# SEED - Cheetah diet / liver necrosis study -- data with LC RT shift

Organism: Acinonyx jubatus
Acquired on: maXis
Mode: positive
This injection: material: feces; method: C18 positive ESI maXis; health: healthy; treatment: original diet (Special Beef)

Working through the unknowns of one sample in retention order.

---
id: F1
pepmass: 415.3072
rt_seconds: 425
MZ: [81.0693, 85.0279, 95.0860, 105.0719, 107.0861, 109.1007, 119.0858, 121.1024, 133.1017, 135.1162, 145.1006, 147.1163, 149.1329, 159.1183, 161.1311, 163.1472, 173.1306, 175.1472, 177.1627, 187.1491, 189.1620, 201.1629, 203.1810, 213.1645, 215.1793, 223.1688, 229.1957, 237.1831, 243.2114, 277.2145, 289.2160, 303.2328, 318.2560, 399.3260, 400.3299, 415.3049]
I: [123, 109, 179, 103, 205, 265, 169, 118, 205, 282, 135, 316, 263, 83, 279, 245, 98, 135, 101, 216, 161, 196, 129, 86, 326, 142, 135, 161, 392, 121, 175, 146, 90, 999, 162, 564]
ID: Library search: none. No confident formula. Small ions: 147.1163 C11H15+, 145.1006 C11H13+, 135.1162 C10H15+, 119.0858 C9H11+, 109.1007 C8H13+, 95.0860 C7H11+, 85.0279 C4H5O2+, 81.0693 C6H9+.

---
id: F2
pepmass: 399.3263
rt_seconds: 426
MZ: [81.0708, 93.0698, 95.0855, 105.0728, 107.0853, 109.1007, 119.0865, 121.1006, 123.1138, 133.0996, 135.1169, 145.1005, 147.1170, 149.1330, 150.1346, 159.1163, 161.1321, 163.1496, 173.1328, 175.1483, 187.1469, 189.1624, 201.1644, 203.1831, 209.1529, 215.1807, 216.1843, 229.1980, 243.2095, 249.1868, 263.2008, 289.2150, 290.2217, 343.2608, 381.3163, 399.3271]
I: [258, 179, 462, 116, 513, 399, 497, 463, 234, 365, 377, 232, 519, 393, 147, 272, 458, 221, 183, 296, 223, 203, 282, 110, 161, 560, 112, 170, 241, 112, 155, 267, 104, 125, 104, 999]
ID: The ion is C27H43O2+. Class: Steroids and steroid derivatives. Confidence 1.00.
Peak formulas, by exact mass: 399.3271 = precursor; 289.2150 = C19H29O2+; 263.2008 = C17H27O2+; 243.2095 = C18H27+; 209.1529 = C13H21O2+; 201.1644 = C15H21+; 175.1483 = C13H19+; 173.1328 = C13H17+; 161.1321 = C12H17+; 159.1163 = C12H15+; 149.1330 = C11H17+; 147.1170 = C11H15+; 145.1005 = C11H13+; 135.1169 = C10H15+; 121.1006 = C9H13+; 109.1007 = C8H13+; 107.0853 = C8H11+; 95.0855 = C7H11+; 93.0698 = C7H9+; 81.0708 = C6H9+

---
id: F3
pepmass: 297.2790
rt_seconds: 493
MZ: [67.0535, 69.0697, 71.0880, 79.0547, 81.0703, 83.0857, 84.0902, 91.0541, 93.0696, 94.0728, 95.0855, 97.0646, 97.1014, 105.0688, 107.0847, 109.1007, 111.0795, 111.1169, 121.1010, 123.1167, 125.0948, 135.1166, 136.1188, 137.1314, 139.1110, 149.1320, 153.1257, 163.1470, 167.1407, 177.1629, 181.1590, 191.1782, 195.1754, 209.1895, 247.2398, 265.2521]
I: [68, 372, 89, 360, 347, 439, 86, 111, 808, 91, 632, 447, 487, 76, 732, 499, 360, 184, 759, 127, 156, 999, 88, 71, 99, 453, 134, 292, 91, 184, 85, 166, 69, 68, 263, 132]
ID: Ion C19H37O2+, likely [M+H]+ of C19H36O2; structure open. Class: Fatty Acyls. Confidence 0.82.
Peak formulas, by exact mass: 265.2521 = C18H33O+ (CH4O lost); 209.1895 = C14H25O+ (C5H12O lost); 181.1590 = C12H21O+; 163.1470 = C12H19+; 149.1320 = C11H17+; 139.1110 = C9H15O+; 137.1314 = C10H17+; 135.1166 = C10H15+; 123.1167 = C9H15+; 121.1010 = C9H13+; 111.1169 = C8H15+; 111.0795 = C7H11O+; 109.1007 = C8H13+; 107.0847 = C8H11+; 105.0688 = C8H9+; 97.1014 = C7H13+; 97.0646 = C6H9O+; 95.0855 = C7H11+; 93.0696 = C7H9+; 91.0541 = C7H7+; 83.0857 = C6H11+; 81.0703 = C6H9+; 79.0547 = C6H7+; 69.0697 = C5H9+; 67.0535 = C5H7+

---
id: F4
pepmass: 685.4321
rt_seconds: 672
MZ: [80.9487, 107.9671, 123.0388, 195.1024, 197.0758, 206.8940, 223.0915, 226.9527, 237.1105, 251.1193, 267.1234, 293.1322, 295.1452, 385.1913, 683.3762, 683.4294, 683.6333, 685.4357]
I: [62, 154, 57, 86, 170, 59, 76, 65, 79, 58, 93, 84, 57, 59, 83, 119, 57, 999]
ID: Ion formula probably C42H63NaO4P+. Another ion of the same compound would help confirm this.
